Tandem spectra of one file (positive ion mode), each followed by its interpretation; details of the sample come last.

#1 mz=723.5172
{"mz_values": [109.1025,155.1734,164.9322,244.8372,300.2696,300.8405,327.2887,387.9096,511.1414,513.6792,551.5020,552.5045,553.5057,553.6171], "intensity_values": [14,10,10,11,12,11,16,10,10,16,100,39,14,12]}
C38H76O10P+; most likely C38H75O10P as [M+H]+. No structure assigned. RT = 15.7 min.
Fragment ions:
  109.1025 C8H13+
  327.2887 C20H39O3+

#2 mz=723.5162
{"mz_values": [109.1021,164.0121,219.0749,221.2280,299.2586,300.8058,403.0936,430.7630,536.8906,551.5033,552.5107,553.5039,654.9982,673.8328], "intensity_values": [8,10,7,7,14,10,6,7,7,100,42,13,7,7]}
C38H76O10P+; most likely C38H75O10P as [M+H]+. No structure assigned. RT = 18.3 min.
Fragment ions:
  109.1021 C8H13+
  221.2280 C16H29+
  299.2586 C18H35O3+
  551.5033 C35H67O4+

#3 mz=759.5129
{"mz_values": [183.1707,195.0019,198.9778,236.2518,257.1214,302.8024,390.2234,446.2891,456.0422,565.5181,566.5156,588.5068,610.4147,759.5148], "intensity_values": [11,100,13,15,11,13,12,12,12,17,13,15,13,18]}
Tentative formulas, best first: C41H76O10P+ 0.09. RT = 18.4 min

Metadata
Mass spectrometer: maXis
Run type: blank
Project: Cave Bacteria Metabolic Profiling
Tags: Cave Bacteria
MassIVE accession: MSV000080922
